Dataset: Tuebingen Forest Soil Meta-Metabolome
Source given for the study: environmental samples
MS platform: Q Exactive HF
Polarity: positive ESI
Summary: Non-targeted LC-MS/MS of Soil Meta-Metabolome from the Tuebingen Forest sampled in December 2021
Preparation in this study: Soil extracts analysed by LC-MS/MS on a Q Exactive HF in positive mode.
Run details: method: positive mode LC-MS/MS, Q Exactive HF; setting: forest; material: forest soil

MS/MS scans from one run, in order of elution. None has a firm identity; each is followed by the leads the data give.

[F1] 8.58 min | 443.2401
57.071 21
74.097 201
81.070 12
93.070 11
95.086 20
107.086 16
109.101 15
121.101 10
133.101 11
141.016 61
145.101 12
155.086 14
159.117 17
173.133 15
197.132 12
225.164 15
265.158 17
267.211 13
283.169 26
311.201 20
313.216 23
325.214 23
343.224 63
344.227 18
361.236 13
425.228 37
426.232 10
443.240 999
Likely formula C24H36O6 ([M+Na]+, ion C24H36NaO6+).

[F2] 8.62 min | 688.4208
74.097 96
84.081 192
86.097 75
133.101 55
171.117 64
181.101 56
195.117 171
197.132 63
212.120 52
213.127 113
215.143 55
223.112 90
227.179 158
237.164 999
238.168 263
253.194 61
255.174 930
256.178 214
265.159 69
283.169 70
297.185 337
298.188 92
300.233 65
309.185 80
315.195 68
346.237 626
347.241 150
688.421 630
Small ions: 171.117 C13H15+, 86.097 C5H12N+, 84.081 C5H10N+, 74.097 C4H12N+. Often a marker: 84.081 (lysine or pipecolate immonium); isomers are possible.

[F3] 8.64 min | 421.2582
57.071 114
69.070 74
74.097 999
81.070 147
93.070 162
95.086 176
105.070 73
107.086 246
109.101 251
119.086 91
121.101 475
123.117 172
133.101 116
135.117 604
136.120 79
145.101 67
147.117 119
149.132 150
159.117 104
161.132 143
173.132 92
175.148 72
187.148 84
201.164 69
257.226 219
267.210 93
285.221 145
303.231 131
Tentative composition C24H37O6+. Another ion of the same compound would help confirm this.
Peak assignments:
- 57.071 C4H9+
- 69.070 C5H9+
- 81.070 C6H9+
- 93.070 C7H9+
- 95.086 C7H11+
- 105.070 C8H9+
- 107.086 C8H11+
- 109.101 C8H13+
- 119.086 C9H11+
- 149.132 C11H17+
- 161.132 C12H17+
- 175.148 C13H19+
- 187.148 C14H19+
- 201.164 C15H21+
- 257.226 C19H29+ (C5H8O6 lost)
- 267.210 C20H27+ (C4H10O6 lost)
- 285.221 C20H29O+ (C4H8O5 lost)

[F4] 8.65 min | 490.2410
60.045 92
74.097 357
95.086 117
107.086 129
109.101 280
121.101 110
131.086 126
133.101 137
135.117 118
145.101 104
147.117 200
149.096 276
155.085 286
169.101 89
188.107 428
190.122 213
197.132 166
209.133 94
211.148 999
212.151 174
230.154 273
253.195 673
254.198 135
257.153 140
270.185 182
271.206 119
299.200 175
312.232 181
Small ions: 169.101 C13H13+, 155.085 C12H11+, 109.101 C8H13+, 107.086 C8H11+, 95.086 C7H11+, 74.097 C4H12N+.

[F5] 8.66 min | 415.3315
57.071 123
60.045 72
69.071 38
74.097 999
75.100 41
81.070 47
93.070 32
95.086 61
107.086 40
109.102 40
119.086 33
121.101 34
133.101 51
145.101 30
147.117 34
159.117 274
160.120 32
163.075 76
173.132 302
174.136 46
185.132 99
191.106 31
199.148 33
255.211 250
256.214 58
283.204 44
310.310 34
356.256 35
Tentative composition C26H43N2O2+.
Peak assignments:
- 57.071 C4H9+
- 60.045 C2H6NO+
- 74.097 C4H12N+
- 81.070 C6H9+
- 95.086 C7H11+
- 163.075 C10H11O2+
- 185.132 C14H17+
- 255.211 C19H27+ (C7H16N2O2 lost)

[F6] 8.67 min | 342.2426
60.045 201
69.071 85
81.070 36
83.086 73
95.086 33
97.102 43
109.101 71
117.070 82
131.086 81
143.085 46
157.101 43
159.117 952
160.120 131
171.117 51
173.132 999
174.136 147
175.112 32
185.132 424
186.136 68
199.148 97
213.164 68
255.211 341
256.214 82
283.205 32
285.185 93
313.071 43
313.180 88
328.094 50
Likely formula C22H31NO2 ([M+H]+, ion C22H32NO2+). Likely class: Prenol lipids.
Peak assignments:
- 60.045 C2H6NO+
- 69.071 C5H9+
- 83.086 C6H11+
- 97.102 C7H13+
- 109.101 C8H13+
- 117.070 C9H9+
- 143.085 C11H11+ (C11H21NO2 lost)
- 157.101 C12H13+ (C10H19NO2 lost)
- 171.117 C13H15+ (C9H17NO2 lost)
- 185.132 C14H17+ (C8H15NO2 lost)
- 199.148 C15H19+ (C7H13NO2 lost)
- 213.164 C16H21+ (C6H11NO2 lost)
- 255.211 C19H27+ (C3H5NO2 lost)
- 285.185 C19H25O2+ (C3H7N lost)
Ranked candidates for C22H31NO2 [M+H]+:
- 0.12 CC(=O)NC(=O)C1(C)CCCC2(C)c3ccc(C(C)C)cc3CCC12 (in silico)
- 0.88 other

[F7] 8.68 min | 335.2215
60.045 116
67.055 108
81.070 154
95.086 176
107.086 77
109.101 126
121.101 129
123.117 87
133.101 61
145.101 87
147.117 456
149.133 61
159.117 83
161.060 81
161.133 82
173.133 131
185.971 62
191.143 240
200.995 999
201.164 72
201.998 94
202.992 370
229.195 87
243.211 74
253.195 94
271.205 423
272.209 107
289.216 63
Likely formula C20H30O4 ([M+H]+, ion C20H31O4+).
Peak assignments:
- 67.055 C5H7+
- 81.070 C6H9+
- 95.086 C7H11+
- 107.086 C8H11+
- 109.101 C8H13+
- 149.133 C11H17+ (C9H14O4 lost)
- 161.060 C10H9O2+ (C10H22O2 lost)
- 161.133 C12H17+ (C8H14O4 lost)
- 191.143 C13H19O+ (C7H12O3 lost)
- 201.164 C15H21+ (C5H10O4 lost)
- 229.195 C17H25+ (C3H6O4 lost)
- 243.211 C18H27+ (C2H4O4 lost)
- 253.195 C19H25+ (CH6O4 lost)
- 271.205 C19H27O+ (CH2O2 + H2O lost)
- 289.216 C19H29O2+ (CH2O2 lost)

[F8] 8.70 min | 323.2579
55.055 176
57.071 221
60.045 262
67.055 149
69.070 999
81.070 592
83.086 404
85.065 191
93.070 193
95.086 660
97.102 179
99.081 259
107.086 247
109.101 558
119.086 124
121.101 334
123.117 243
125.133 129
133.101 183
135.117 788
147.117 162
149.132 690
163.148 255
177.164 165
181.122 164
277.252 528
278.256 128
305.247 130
Likely formula C20H34O3 ([M+H]+, ion C20H35O3+). Likely class: Prenol lipids.
Peak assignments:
- 55.055 C4H7+
- 57.071 C4H9+
- 67.055 C5H7+
- 69.070 C5H9+
- 81.070 C6H9+
- 83.086 C6H11+
- 85.065 C5H9O+
- 93.070 C7H9+
- 95.086 C7H11+
- 97.102 C7H13+
- 99.081 C6H11O+
- 107.086 C8H11+
- 109.101 C8H13+
- 119.086 C9H11+
- 125.133 C9H17+ (C11H18O3 lost)
- 149.132 C11H17+ (C9H18O3 lost)
- 163.148 C12H19+ (C8H16O3 lost)
- 177.164 C13H21+ (C7H14O3 lost)
- 181.122 C11H17O2+ (C9H18O lost)
- 277.252 C19H33O+ (CH2O2 lost)
Ranked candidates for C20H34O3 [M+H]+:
- 0.13 Imbricatolic Acid, C=C1CCC2C(C)(C(=O)O)CCCC2(C)C1CCC(C)CCO
- 0.87 other

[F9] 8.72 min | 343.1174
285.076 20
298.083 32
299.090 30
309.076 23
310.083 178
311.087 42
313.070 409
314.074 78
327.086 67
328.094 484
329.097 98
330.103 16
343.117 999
Likely formula C19H18O6 ([M+H]+, ion C19H19O6+). Likely class: Flavonoids.
Peak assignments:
- 285.076 C16H13O5+ (C3H6O lost)
- 309.076 C18H13O5+ (CH6O lost)
- 310.083 C18H14O5+•
- 313.070 C17H13O6+ (C2H6 lost)
- 327.086 C18H15O6+ (CH4 lost)
- 328.094 C18H16O6+•
- 343.117 C19H19O6+ precursor
Ranked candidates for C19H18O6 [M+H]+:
- 0.11 zapotin, COc1cccc(OC)c1-c1cc(=O)c2c(OC)c(OC)ccc2o1
- 0.89 other

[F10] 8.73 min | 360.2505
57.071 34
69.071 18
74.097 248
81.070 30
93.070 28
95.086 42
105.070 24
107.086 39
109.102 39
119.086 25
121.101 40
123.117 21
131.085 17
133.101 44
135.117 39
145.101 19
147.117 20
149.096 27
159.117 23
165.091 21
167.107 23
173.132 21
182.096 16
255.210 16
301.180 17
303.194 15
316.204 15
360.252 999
Tentative composition C20H35NNaO3+. Another ion of the same compound would help confirm this.
Peak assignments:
- 57.071 C4H9+
- 69.071 C5H9+
- 74.097 C4H12N+
- 81.070 C6H9+
- 93.070 C7H9+
- 95.086 C7H11+
- 105.070 C8H9+
- 107.086 C8H11+
- 109.102 C8H13+
- 119.086 C9H11+
- 165.091 C10H13O2+ (C10H22NNaO lost)
- 167.107 C10H15O2+ (C10H20NNaO lost)
- 255.210 C19H27+ (CH8NNaO3 lost)
- 303.194 C17H28NaO3+ (C3H7N lost)
- 360.252 C20H35NNaO3+ precursor

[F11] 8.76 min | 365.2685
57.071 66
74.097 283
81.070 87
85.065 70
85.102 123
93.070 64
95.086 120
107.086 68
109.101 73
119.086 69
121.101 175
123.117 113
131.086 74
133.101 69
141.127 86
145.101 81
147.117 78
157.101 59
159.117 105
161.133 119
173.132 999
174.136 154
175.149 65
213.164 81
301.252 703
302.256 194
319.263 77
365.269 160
Likely formula C22H36O4 ([M+H]+, ion C22H37O4+).
Peak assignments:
- 57.071 C4H9+
- 81.070 C6H9+
- 85.065 C5H9O+
- 85.102 C6H13+
- 93.070 C7H9+
- 95.086 C7H11+
- 107.086 C8H11+
- 109.101 C8H13+
- 119.086 C9H11+
- 141.127 C9H17O+
- 157.101 C12H13+
- 161.133 C12H17+
- 175.149 C13H19+ (C9H18O4 lost)
- 301.252 C21H33O+ (CH2O2 + H2O lost)
- 319.263 C21H35O2+ (CH2O2 lost)
- 365.269 C22H37O4+ precursor

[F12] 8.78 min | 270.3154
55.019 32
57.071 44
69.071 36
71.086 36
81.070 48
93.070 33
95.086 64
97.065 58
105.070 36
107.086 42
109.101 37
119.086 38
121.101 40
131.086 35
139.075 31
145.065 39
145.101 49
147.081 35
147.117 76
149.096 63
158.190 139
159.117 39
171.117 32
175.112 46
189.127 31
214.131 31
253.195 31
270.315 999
Tentative composition C18H40N+.

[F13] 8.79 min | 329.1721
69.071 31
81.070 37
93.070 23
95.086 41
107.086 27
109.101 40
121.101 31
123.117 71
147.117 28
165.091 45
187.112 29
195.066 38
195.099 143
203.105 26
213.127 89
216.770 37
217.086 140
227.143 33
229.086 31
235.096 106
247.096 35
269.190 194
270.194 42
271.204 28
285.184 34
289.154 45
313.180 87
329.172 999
Tentative composition C18H26NaO4+.
Peak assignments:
- 69.071 C5H9+
- 81.070 C6H9+
- 93.070 C7H9+
- 95.086 C7H11+
- 107.086 C8H11+
- 109.101 C8H13+
- 165.091 C10H13O2+ (C8H13NaO2 lost)
- 187.112 C13H15O+ (C5H11NaO3 lost)
- 195.066 C10H11O4+ (C8H15Na lost)
- 195.099 C9H16NaO3+ (C9H10O lost)
- 203.105 C11H16NaO2+ (C7H10O2 lost)
- 213.127 C15H17O+ (C3H9NaO3 lost)
- 217.086 C13H13O3+ (C5H13NaO lost)
- 227.143 C16H19O+ (C2H7NaO3 lost)
- 235.096 C13H15O4+ (C5H11Na lost)
- 329.172 C18H26NaO4+ precursor

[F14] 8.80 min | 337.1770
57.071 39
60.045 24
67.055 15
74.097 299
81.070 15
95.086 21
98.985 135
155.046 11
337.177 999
Composition C20H26NaO3+; not identified further. This scan alone may not settle the call.

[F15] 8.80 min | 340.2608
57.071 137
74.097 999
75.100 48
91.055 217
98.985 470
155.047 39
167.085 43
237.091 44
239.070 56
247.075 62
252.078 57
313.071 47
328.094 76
Small ions: 91.055 C7H7+, 74.097 C4H12N+. Often a marker: 91.055 (benzyl or tropylium); isomers are possible.

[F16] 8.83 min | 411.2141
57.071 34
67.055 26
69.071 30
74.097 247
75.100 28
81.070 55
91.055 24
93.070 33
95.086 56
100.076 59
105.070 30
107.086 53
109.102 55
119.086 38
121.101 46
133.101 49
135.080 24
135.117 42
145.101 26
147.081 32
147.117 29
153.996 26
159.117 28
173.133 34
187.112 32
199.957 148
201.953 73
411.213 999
Tentative composition C23H32NaO5+. This spectrum alone may not be enough to confirm it.
Peak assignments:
- 57.071 C4H9+
- 67.055 C5H7+
- 69.071 C5H9+
- 81.070 C6H9+
- 91.055 C7H7+
- 93.070 C7H9+
- 95.086 C7H11+
- 105.070 C8H9+
- 107.086 C8H11+
- 109.102 C8H13+
- 119.086 C9H11+
- 135.080 C9H11O+
- 147.081 C10H11O+
- 187.112 C13H15O+
- 411.213 C23H32NaO5+ precursor

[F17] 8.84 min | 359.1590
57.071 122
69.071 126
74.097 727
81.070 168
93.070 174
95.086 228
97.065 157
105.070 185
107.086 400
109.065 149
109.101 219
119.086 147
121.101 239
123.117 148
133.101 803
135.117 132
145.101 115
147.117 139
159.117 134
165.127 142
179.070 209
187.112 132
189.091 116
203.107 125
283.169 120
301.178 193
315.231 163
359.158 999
Small ions: 165.127 C11H17O+, 119.086 C9H11+, 109.101 C8H13+, 109.065 C7H9O+, 107.086 C8H11+, 105.070 C8H9+, 97.065 C6H9O+, 95.086 C7H11+, 93.070 C7H9+, 81.070 C6H9+. Ranked ion formulas (unconfirmed): C19H23N2O5+ (score 0.12, explains 82%).

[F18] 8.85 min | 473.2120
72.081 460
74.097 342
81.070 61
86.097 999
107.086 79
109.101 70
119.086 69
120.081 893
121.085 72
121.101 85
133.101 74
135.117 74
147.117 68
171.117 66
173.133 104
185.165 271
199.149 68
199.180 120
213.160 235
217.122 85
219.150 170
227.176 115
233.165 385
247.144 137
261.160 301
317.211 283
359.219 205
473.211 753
Small ions: 171.117 C13H15+, 120.081 C8H10N+, 119.086 C9H11+, 109.101 C8H13+, 107.086 C8H11+, 86.097 C5H12N+, 81.070 C6H9+. Often a marker: 120.081 (phenylalanine immonium), 86.097 (leucine or isoleucine immonium); isomers are possible.

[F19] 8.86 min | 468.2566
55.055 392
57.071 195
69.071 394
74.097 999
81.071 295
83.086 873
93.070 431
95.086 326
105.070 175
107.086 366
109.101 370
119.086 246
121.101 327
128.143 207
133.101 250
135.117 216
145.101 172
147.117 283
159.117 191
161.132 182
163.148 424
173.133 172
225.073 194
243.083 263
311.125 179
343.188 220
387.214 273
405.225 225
Tentative composition C22H39NNaO8+. Another ion of the same compound would help confirm this.
Peak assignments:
- 55.055 C4H7+
- 57.071 C4H9+
- 69.071 C5H9+
- 74.097 C4H12N+
- 81.071 C6H9+
- 83.086 C6H11+
- 93.070 C7H9+
- 95.086 C7H11+
- 105.070 C8H9+
- 107.086 C8H11+
- 109.101 C8H13+
- 119.086 C9H11+
- 128.143 C8H18N+
- 161.132 C12H17+
- 163.148 C12H19+
- 225.073 C9H14NaO5+
- 405.225 C21H34NaO6+ (CH5NO2 lost)
